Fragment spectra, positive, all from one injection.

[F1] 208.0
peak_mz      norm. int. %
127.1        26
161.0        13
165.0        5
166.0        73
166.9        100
Reads as inorganic or metal-containing ion. This scan alone may not settle the call. Estimated probability 0.77. RT = 1341 s

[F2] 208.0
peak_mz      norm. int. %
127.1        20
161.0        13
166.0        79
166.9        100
Reads as inorganic or metal-containing ion. Estimated probability 0.80. RT = 1342 s

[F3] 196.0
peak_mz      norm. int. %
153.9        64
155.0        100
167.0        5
Reads as inorganic or metal-containing ion. This scan alone may not settle the call. Estimated probability 0.78. RT = 1348 s

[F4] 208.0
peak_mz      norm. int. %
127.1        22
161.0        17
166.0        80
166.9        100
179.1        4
Reads as inorganic or metal-containing ion. This scan alone may not settle the call. Estimated probability 0.76. RT = 1348 s

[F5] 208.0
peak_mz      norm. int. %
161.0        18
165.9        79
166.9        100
Reads as inorganic or metal-containing ion. Estimated probability 0.65. RT = 1351 s

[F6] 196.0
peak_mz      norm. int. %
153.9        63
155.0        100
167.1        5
Reads as inorganic or metal-containing ion. This scan alone may not settle the call. Estimated probability 0.78. RT = 1346 s

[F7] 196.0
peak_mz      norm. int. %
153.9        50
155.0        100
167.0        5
Reads as inorganic or metal-containing ion. Estimated probability 0.65. RT = 1340 s

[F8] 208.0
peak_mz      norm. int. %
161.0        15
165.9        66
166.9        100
Reads as inorganic or metal-containing ion. This scan alone may not settle the call. Estimated probability 0.78. RT = 1344 s

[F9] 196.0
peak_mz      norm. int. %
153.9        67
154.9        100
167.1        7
Reads as inorganic or metal-containing ion. Estimated probability 0.65. RT = 1344 s

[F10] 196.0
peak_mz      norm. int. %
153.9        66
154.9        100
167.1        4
Reads as inorganic or metal-containing ion. Estimated probability 0.80. RT = 1349 s

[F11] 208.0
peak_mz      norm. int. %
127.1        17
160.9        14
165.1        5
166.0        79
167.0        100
Reads as inorganic or metal-containing ion. This scan alone may not settle the call. Estimated probability 0.76. RT = 1347 s

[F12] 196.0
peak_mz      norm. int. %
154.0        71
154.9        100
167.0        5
Reads as inorganic or metal-containing ion. This scan alone may not settle the call. Estimated probability 0.78. RT = 1342 s

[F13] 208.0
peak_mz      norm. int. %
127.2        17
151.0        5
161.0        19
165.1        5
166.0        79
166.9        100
Reads as inorganic or metal-containing ion. This scan alone may not settle the call. Estimated probability 0.73. RT = 1350 s

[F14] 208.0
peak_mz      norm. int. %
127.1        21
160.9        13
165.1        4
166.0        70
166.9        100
Reads as inorganic or metal-containing ion. This scan alone may not settle the call. Estimated probability 0.76. RT = 1346 s

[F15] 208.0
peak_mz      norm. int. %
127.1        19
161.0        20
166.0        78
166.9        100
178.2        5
Reads as inorganic or metal-containing ion. This scan alone may not settle the call. Estimated probability 0.78. RT = 1345 s

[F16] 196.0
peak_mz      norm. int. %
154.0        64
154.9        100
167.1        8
Reads as inorganic or metal-containing ion. Estimated probability 0.80. RT = 1345 s

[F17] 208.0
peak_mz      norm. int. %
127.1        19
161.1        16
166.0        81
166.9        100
Reads as inorganic or metal-containing ion. This scan alone may not settle the call. Estimated probability 0.74. RT = 1340 s

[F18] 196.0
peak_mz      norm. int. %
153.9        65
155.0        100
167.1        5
Reads as inorganic or metal-containing ion. This scan alone may not settle the call. Estimated probability 0.78. RT = 1350 s

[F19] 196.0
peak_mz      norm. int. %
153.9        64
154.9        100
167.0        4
Reads as inorganic or metal-containing ion. This scan alone may not settle the call. Estimated probability 0.78. RT = 1343 s

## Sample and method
Sample origin: Thalassiosira pseudonana
Acquired on: Thermo Scientific LTQ FT Ultra
Extract: 90:10 water:acetonitrile
Method: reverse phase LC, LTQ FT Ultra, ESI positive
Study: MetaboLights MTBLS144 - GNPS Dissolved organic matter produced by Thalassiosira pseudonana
Keywords: Thalassiosira pseudonana
Repository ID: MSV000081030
